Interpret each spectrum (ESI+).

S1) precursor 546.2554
93.069 19 C7H9+
121.102 30 C9H13+
131.088 21
149.098 68
150.100 13
167.108 18 C10H15O2+
177.091 44 C11H13O2+
195.103 100 C11H15O3+
213.115 26
493.204 18 C25H33O10+ (2 H2O + NH3 lost)
ID: Ion formula probably C25H40NO12+. Elutes at 3.1 min.

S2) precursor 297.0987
95.052 4
99.035 6
111.045 10 C6H7O2+
123.044 17 C7H7O2+
125.059 5 C7H9O2+
139.039 60 C7H7O3+
140.045 5
141.055 100 C7H9O3+
202.088 5
233.088 5
ID: Ion formula probably C14H17O7+. Elutes at 2.0 min.

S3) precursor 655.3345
83.051 43 C5H7O+
105.071 15 C8H9+
107.087 27 C8H11+
109.102 13 C8H13+
111.044 100 C6H7O2+
133.101 21
147.118 17 C11H15+
153.055 89 C8H9O3+
203.180 21 C15H23+
273.098 26 C12H17O7+
ID: Ion formula probably C31H52NaO13+. This spectrum alone may not be enough to confirm it. Elutes at 3.2 min.
Ranked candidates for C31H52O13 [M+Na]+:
COC(=O)C(OC(=O)C(OC(=O)C(OC(=O)C(OC(=O)C(OC(=O)C(O)C(C)C)C(C)C)C(C)C)C(C)C)C(C)C)C(C)C: 28%
something else: 72%

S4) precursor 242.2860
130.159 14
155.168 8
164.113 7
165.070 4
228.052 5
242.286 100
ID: Ion formula probably C16H36N+. Elutes at 3.3 min.

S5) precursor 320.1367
79.055 16 C6H7+
91.055 32 C7H7+
93.071 22 C7H9+
105.070 24 C8H9+
121.102 24 C9H13+
131.087 21 C10H11+
149.096 100 C10H13O+
167.108 26 C10H15O2+
177.092 40 C11H13O2+
195.103 45 C11H15O3+
ID: [M+NH4]+ of C13H18O8, probably 2-methylidene-3-(6-oxalooxyhexyl)butanedioic acid, C=C(C(=O)O)C(CCCCCCOC(=O)C(=O)O)C(=O)O. Class: Carboxylic acids and derivatives. Elutes at 2.0 min.
Ranked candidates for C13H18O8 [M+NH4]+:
2-methylidene-3-(6-oxalooxyhexyl)butanedioic acid, C=C(C(=O)O)C(CCCCCCOC(=O)C(=O)O)C(=O)O: 72%
something else: 28%

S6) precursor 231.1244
79.055 43 C6H7+
91.054 83 C7H7+
93.067 32
105.070 72 C8H9+
131.087 77 C10H11+
149.095 100 C10H13O+ (CH6O4 lost)
150.101 30
167.106 36 C10H15O2+ (CH2O2 + H2O lost)
177.090 25 C11H13O2+ (3 H2O lost)
195.101 44 C11H15O3+ (2 H2O lost)
ID: Ion formula probably C11H19O5+. Elutes at 2.1 min.
Ranked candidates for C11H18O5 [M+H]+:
2-(6-hydroxyhexyl)-3-methylidenebutanedioic acid, C=C(C(=O)O)C(CCCCCCO)C(=O)O: 15%
something else: 85%

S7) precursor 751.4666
109.100 20 C8H13+
149.132 21 C11H17+
177.166 24
189.163 30 C14H21+
203.178 30 C15H23+
207.173 30 C14H23O+
409.344 40 C29H45O+
437.341 100 C30H45O2+
438.348 20
455.353 75 C30H47O3+
ID: Ion C41H67O12+, likely [M+H]+ of C41H66O12; structure open. Class: Prenol lipids. Elutes at 3.2 min.
Ranked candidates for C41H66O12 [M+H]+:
CC1OC(OC2CCC3(C)C(CCC4(C)C3CC=C3C5CC(C)(C)CCC5(C(=O)O)CCC34C)C2(C)CO)C(O)C(O)C1OC1OCC(O)C(O)C1O: 14%
CC1OC(OC2CCC3(C)C(CCC4(C)C3CC=C3C5CC(C)(C)CCC5(C(=O)O)CCC34C)C2(C)CO)C(O)C(OC2OCC(O)C(O)C2O)C1O (in silico): 14%
alpha-Hederin, CC1OC(OC2C(OC3CCC4(C)C(CCC5(C)C4CC=C4C6CC(C)(C)CCC6(C(=O)O)CCC45C)C3(C)CO)OCC(O)C2O)C(O)C(O)C1O: 5%
CC1OC(OC2CCC3(C)C(CCC4(C)C3CC=C3C5CC(C)(C)CCC5(C(=O)O)CCC34C)C2(C)CO)C(OC2OCC(O)C(O)C2O)C(O)C1O: 4%
something else: 63%

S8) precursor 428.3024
107.084 24 C8H11+
119.084 41 C9H11+
121.101 25 C9H13+
133.103 30 C10H13+
145.104 25
173.133 22 C13H17+
191.108 55 C12H15O2+
257.192 63
275.202 100
335.221 27 C20H31O4+ (C3H11NO2 lost)
ID: Ion formula probably C23H42NO6+. Elutes at 3.9 min.

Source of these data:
Acquired on: Maxis II HD Bruker q-TOF
Material: 3,4,8-trihydroxychromen-2-one
Run type: standard
Project: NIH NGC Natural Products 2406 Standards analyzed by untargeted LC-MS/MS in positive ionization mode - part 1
